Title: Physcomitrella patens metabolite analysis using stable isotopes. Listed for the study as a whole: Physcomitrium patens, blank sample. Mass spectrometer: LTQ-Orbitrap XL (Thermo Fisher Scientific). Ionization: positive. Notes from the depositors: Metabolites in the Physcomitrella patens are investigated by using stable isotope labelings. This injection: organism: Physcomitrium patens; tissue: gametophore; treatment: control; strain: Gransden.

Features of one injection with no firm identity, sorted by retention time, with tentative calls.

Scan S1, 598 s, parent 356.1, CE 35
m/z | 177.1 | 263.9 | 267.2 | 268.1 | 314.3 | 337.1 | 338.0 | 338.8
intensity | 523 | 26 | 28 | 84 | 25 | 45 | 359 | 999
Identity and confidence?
Tentative composition C12H22NO11+. Another ion of the same compound would help confirm this.

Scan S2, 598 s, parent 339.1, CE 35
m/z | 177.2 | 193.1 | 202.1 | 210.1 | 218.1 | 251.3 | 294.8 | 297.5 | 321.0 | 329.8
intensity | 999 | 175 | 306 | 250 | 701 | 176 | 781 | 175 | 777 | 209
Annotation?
Composition C12H19O11+; not identified further. A better scan would help confirm this.

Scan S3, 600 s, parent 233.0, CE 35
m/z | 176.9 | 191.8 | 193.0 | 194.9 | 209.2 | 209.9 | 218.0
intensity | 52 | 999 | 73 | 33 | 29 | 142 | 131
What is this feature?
Likely inorganic or metal-containing ion. A better scan would help confirm this. Confidence 0.78.

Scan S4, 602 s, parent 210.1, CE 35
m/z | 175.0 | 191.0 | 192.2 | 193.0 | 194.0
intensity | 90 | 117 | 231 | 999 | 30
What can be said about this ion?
Tentative composition C6H12NO7+. The call may need more than this one scan.

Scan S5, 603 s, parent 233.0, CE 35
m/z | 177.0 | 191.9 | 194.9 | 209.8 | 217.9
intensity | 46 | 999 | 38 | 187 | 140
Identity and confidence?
Likely inorganic or metal-containing ion. A better scan would help confirm this. Confidence 0.78.

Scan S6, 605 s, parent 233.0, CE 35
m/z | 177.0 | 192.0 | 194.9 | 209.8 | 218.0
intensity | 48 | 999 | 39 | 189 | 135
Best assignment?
Likely inorganic or metal-containing ion. A better scan would help confirm this. Confidence 0.78.

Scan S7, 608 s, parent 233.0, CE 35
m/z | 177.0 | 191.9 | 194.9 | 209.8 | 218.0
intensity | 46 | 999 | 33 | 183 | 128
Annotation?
Likely inorganic or metal-containing ion. A better scan would help confirm this. Confidence 0.78.

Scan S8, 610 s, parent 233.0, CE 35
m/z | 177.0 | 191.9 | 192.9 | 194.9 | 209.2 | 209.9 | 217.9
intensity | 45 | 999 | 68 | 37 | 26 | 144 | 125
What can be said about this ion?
Likely inorganic or metal-containing ion. A better scan would help confirm this. Confidence 0.78.

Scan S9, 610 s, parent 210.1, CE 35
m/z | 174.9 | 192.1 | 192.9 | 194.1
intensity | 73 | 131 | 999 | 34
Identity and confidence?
Tentative composition C6H12NO7+. The call may need more than this one scan.

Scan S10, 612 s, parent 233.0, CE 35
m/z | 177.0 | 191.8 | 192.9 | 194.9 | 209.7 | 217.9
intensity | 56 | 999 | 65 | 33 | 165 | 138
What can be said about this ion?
Likely inorganic or metal-containing ion. A better scan would help confirm this. Confidence 0.78.

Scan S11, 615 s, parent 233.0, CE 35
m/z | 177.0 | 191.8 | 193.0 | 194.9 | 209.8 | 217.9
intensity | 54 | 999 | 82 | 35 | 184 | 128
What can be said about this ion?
Likely inorganic or metal-containing ion. A better scan would help confirm this. Confidence 0.78.

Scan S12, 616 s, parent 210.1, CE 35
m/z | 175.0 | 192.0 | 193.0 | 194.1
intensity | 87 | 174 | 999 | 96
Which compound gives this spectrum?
Tentative composition C6H12NO7+. The call may need more than this one scan.

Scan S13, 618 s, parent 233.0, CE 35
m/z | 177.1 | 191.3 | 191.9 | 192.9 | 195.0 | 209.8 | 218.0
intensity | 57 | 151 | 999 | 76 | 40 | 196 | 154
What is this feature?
Likely inorganic or metal-containing ion. A better scan would help confirm this. Confidence 0.78.

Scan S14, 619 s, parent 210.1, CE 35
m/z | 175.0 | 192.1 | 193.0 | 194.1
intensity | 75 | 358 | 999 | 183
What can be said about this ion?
Tentative composition C6H12NO7+. The call may need more than this one scan.

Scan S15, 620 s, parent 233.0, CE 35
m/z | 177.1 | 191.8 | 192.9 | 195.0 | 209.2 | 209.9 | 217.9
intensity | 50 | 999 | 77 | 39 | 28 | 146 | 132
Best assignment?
Likely inorganic or metal-containing ion. A better scan would help confirm this. Confidence 0.78.

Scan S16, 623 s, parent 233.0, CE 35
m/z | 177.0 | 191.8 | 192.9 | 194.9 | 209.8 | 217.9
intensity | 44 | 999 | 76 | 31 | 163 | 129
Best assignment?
Likely inorganic or metal-containing ion. A better scan would help confirm this. Confidence 0.78.

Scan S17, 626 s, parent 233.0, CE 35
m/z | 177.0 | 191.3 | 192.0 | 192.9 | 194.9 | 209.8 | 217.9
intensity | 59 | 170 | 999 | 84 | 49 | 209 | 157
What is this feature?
Likely inorganic or metal-containing ion. A better scan would help confirm this. Confidence 0.78.

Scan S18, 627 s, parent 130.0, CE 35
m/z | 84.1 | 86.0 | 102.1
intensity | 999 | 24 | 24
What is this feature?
Tentative composition C5H8NO3+. The call may need more than this one scan.

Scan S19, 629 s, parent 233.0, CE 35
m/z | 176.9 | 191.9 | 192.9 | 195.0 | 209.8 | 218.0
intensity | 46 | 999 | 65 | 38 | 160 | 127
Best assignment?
Likely inorganic or metal-containing ion. A better scan would help confirm this. Confidence 0.78.

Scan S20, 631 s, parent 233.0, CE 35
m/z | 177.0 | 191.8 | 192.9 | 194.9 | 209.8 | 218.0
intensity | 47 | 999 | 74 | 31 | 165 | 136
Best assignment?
Likely inorganic or metal-containing ion. A better scan would help confirm this. Confidence 0.78.

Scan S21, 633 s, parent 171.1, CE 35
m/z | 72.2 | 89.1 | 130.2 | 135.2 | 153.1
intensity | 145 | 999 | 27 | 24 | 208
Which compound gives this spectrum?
Tentative composition C9H19N2O+. The call may need more than this one scan.

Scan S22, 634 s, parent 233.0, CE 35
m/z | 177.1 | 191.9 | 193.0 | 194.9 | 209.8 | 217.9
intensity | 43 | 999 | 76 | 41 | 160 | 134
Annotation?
Likely inorganic or metal-containing ion. A better scan would help confirm this. Confidence 0.78.

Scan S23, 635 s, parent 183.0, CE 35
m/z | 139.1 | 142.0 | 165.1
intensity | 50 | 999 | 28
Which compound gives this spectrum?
Likely inorganic or metal-containing ion. A better scan would help confirm this. Confidence 0.78.

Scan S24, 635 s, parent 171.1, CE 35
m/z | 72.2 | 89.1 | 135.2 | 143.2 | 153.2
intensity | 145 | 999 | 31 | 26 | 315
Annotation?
Tentative composition C9H19N2O+. The call may need more than this one scan.

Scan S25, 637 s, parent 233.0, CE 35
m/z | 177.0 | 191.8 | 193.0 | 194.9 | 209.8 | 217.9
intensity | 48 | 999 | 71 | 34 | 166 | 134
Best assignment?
Likely inorganic or metal-containing ion. A better scan would help confirm this. Confidence 0.78.

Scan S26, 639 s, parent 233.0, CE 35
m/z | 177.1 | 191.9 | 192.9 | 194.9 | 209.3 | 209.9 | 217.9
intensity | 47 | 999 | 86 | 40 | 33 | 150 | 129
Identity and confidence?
Likely inorganic or metal-containing ion. A better scan would help confirm this. Confidence 0.78.

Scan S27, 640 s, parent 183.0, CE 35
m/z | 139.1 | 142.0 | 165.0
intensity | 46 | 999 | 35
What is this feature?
Likely inorganic or metal-containing ion. A better scan would help confirm this. Confidence 0.78.

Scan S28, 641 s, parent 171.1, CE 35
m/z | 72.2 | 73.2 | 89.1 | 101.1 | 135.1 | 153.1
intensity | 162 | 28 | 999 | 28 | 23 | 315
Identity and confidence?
Tentative composition C9H19N2O+. The call may need more than this one scan.

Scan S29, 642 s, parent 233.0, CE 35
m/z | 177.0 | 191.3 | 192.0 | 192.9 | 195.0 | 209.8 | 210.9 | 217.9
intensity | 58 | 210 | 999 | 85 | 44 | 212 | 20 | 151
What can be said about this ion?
Likely inorganic or metal-containing ion. A better scan would help confirm this. Confidence 0.78.

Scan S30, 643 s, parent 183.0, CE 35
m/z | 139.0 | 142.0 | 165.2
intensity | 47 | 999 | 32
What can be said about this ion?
Likely inorganic or metal-containing ion. A better scan would help confirm this. Confidence 0.78.
